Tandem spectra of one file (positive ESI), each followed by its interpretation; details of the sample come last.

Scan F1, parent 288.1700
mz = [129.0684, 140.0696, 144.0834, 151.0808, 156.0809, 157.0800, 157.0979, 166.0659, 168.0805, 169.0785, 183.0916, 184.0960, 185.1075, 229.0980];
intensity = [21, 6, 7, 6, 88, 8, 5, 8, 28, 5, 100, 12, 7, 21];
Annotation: Ion C16H22N3O2+, likely [M+H]+ of C16H21N3O2; structure open. This scan alone may not settle the call. Confidence 0.81. Elutes at 2.0 min.
Assigned peaks: m/z 140.0696 C7H10NO2+ | m/z 156.0809 C11H10N+ | m/z 168.0805 C12H10N+ | m/z 183.0916 C12H11N2+ | m/z 185.1075 C12H13N2+

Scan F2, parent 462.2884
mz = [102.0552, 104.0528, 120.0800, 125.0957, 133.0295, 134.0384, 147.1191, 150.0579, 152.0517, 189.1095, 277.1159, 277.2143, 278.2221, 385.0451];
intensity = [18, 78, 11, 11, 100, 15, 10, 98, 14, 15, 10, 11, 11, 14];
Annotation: Best ion formula, uncertain: C23H44NO6S+. Confidence 0.52. Elutes at 3.8 min.
Assigned peaks: m/z 102.0552 C4H8NO2+ | m/z 104.0528 C4H10NS+ | m/z 120.0800 C8H10N+ | m/z 125.0957 C8H13O+ | m/z 147.1191 C8H19S+ | m/z 150.0579 C5H12NO2S+ | m/z 152.0517 C8H10NS+ | m/z 277.2143 C18H29O2+ | m/z 278.2221 C18H30O2+•

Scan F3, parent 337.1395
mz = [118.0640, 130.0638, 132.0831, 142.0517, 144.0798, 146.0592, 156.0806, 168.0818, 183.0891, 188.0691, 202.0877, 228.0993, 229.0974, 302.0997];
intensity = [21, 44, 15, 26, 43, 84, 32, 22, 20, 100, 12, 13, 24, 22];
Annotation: Ion C16H21N2O6+, likely [M+H]+ of C16H20N2O6; structure open. Confidence 0.97. Elutes at 0.9 min.
Assigned peaks: m/z 118.0640 C8H8N+ | m/z 130.0638 C9H8N+ | m/z 142.0517 C9H6N2+• | m/z 144.0798 C10H10N+ | m/z 146.0592 C9H8NO+ | m/z 156.0806 C11H10N+ | m/z 183.0891 C9H13NO3+• | m/z 228.0993 C11H16O5+• | m/z 229.0974 C13H13N2O2+
Structure candidates for C16H20N2O6 [M+H]+, most likely first: NC(Cc1cn(C2OCC(O)C(O)C2O)c2ccccc12)C(=O)O: 0.11 | NC(Cc1cn(C2OC(CO)C(O)C2O)c2ccccc12)C(=O)O (in silico): 0.09 | O=C(O)C1Cc2c([nH]c3ccccc23)C(C(O)C(O)C(O)CO)N1: 0.08 | NC(Cc1c(C2OCC(O)C(O)C2O)[nH]c2ccccc12)C(=O)O: 0.07 | not listed: 0.65

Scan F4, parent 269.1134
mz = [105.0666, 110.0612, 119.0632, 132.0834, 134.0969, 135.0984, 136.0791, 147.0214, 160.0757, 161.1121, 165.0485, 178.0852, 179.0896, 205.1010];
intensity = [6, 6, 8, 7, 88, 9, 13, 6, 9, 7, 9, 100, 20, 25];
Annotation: Ion formula C12H17N2O5+; adduct and structure open. This scan alone may not settle the call. Confidence 0.93. Elutes at 1.7 min.
Assigned peaks: m/z 134.0969 C9H12N+ | m/z 160.0757 C10H10NO+ | m/z 178.0852 C10H12NO2+ loss of C2H5NO3

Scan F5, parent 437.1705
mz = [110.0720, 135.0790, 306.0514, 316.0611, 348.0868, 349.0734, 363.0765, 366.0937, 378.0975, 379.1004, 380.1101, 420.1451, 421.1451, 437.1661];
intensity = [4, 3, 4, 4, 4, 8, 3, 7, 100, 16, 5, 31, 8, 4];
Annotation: Mass differences fit NH3 to 420.1451, C3H9N to 378.0975. Ranked ion formulas (unconfirmed): C24H25N2O6+ 0.85. Assuming C24H25N2O6+: fragments: 420.1451 C24H22NO6+, 380.1101 C21H18NO6+, 378.0975 C21H16NO6+, 348.0868 C20H14NO5+. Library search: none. Elutes at 3.7 min.

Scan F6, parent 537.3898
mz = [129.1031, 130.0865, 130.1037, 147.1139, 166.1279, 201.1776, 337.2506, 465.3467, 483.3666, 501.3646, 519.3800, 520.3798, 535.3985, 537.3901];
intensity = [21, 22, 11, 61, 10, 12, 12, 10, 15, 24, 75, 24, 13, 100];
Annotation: Ion C30H53N2O6+, likely [M+H]+ of C30H52N2O6; structure open. Elutes at 3.9 min.

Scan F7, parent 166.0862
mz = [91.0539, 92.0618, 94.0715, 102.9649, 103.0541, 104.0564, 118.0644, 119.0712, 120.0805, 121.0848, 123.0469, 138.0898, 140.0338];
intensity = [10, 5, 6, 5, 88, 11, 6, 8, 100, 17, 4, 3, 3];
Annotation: Tentatively Phenylalanine, NC(Cc1ccccc1)C(=O)O (C9H11NO2, [M+H]+). Confidence 0.66. Elutes at 0.6 min.
Assigned peaks: m/z 91.0539 C7H7+ loss of C2H5NO2 | m/z 103.0541 C8H7+ loss of CH5NO2 | m/z 118.0644 C8H8N+ loss of CH4O2 | m/z 120.0805 C8H10N+ loss of CH2O2
Structure candidates for C9H11NO2 [M+H]+, most likely first: Phenylalanine, NC(Cc1ccccc1)C(=O)O: 0.66 | not listed: 0.34

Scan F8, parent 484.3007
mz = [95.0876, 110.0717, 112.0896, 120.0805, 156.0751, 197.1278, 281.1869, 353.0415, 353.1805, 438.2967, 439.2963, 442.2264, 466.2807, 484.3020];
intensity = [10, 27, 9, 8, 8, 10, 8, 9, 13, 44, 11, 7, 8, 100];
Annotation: Fragments with one fitting formula: 120.0805 C8H10N+. Commonly read as 120.0805 (phenylalanine immonium), though other structures fit. Formula: undetermined. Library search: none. Elutes at 3.8 min.

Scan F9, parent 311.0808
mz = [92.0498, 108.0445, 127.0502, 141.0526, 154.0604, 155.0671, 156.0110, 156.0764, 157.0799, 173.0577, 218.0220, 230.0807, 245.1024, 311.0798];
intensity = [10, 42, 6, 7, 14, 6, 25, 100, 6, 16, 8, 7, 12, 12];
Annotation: [M+H]+ of C12H14N4O4S, probably Sulfadimethoxine, COc1cc(NS(=O)(=O)c2ccc(N)cc2)nc(OC)n1. Class: Benzene and substituted derivatives. Confidence 0.78. Elutes at 3.8 min.
Assigned peaks: m/z 92.0498 C6H6N+ from *c1ccc(N)cc1 | m/z 108.0445 C6H6NO+ | m/z 127.0502 C5H7N2O2+ | m/z 154.0604 C6H8N3O2+ from *Nc1cc(OC)nc(OC)n1 | m/z 156.0110 C6H6NO2S+ from *S(=O)(=O)c1ccc(N)cc1 | m/z 156.0764 C6H10N3O2+ from *Nc1cc(OC)nc(OC)n1 | m/z 173.0577 C9H7N3O+• | m/z 218.0220 C6H8N3O4S+ from *S(=O)(=O)Nc1cc(OC)nc(OC)n1 | m/z 245.1024 C12H13N4O2+ loss of H2O2S | m/z 311.0798 C12H15N4O4S+ (precursor)
Structure candidates for C12H14N4O4S [M+H]+, most likely first: Sulfadimethoxine, COc1cc(NS(=O)(=O)c2ccc(N)cc2)nc(OC)n1: 0.78 | sulphamoprine, COc1cc(OC)nc(NS(=O)(=O)c2ccc(N)cc2)n1: 0.09 | Sulfadoxine, COc1ncnc(NS(=O)(=O)c2ccc(N)cc2)c1OC: 0.05 | not listed: 0.08

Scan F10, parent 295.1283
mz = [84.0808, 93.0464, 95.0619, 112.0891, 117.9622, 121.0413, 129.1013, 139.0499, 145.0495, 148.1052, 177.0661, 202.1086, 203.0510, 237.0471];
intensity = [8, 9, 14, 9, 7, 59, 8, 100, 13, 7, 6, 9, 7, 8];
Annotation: Best ion formula, uncertain: C14H19N2O5+. Confidence 0.54. Elutes at 2.6 min.
Assigned peaks: m/z 84.0808 C5H10N+ | m/z 129.1013 C6H13N2O+ | m/z 139.0499 C6H7N2O2+ | m/z 145.0495 C6H9O4+ | m/z 177.0661 C9H9N2O2+
Structure candidates for C14H18N2O5 [M+H]+, most likely first: CCOC(=O)CCC(=O)Nc1cccnc1C(=O)OCC: 0.15 | CCOC(=O)CCC(=O)Nc1ccncc1C(=O)OCC: 0.03 | not listed: 0.82

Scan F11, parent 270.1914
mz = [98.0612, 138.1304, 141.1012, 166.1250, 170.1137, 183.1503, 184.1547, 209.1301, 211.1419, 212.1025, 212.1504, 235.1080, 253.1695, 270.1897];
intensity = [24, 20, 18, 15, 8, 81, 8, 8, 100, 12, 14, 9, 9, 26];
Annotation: Best ion formula, uncertain: C12H24N5O2+. This scan alone may not settle the call. Elutes at 0.7 min.

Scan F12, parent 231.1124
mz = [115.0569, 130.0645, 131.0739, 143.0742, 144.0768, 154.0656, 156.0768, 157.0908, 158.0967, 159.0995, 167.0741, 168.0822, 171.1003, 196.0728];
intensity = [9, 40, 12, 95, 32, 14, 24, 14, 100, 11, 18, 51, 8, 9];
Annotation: Ion formula C13H15N2O2+; adduct and structure open. This scan alone may not settle the call. Elutes at 1.6 min.

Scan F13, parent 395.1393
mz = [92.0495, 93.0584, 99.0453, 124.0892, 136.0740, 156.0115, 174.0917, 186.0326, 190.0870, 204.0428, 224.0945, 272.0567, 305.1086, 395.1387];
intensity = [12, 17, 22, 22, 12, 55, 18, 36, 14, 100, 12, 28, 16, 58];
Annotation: Ion C17H23N4O5S+, likely [M+H]+ of C17H22N4O5S; structure open. Class: Benzene and substituted derivatives. This scan alone may not settle the call. Confidence 0.87. Elutes at 2.7 min.
Assigned peaks: m/z 92.0495 C6H6N+ | m/z 136.0740 C6H8N4+• | m/z 156.0115 C6H6NO2S+ | m/z 174.0917 C11H12NO+ | m/z 204.0428 C6H10N3O3S+ | m/z 224.0945 C8H18NO4S+ | m/z 305.1086 C16H19NO3S+• | m/z 395.1387 C17H23N4O5S+ (precursor)
Structure candidates for C17H22N4O5S [M+H]+, most likely first: Cc1cc(C)nc(NS(=O)(=O)c2ccc(NC3CC(O)C(CO)O3)cc2)n1 (in silico): 0.14 | not listed: 0.86

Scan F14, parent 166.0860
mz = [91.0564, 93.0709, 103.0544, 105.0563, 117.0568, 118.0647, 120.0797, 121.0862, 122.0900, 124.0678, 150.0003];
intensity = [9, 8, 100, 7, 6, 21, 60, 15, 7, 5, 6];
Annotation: Tentatively Phenylalanine, NC(Cc1ccccc1)C(=O)O (C9H11NO2, [M+H]+). Confidence 0.65. Elutes at 0.7 min.
Assigned peaks: m/z 103.0544 C8H7+ loss of CH5NO2 | m/z 118.0647 C8H8N+ loss of CH4O2 | m/z 120.0797 C8H10N+ loss of CH2O2
Structure candidates for C9H11NO2 [M+H]+, most likely first: Phenylalanine, NC(Cc1ccccc1)C(=O)O: 0.65 | not listed: 0.35

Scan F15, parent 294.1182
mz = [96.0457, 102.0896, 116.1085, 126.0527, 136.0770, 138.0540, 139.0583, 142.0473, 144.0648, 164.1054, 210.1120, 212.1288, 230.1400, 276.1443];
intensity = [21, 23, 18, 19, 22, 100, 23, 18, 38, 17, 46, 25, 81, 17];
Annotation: [M+H]+ of C11H19NO8; a weak lead is N-Acetylmuramic Acid, CC(=O)NC1C(O)OC(CO)C(O)C1OC(C)C(=O)O or something close to it. Elutes at 0.4 min.

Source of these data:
Sample origin: Mus musculus
Acquired on: impact
Study design: Mouse caecum tissue extracts were profiled by untargeted LC-MS/MS to study metabolites linked to intestinal FXR agonism and colon cancer. Runs include healthy caecum samples, colorectal cancer samples, solvent blanks, wash runs and standard mixes.
Sample metadata: method: C18 RP-UHPLC, Bruker Maxis Impact, positive ESI; material: caecum tissue; extract: methanol-water (1:1); health: healthy
Project: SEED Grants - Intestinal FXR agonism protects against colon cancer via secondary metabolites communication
Tags: SEED Grants, Mouse, GNPS, Metabolomics
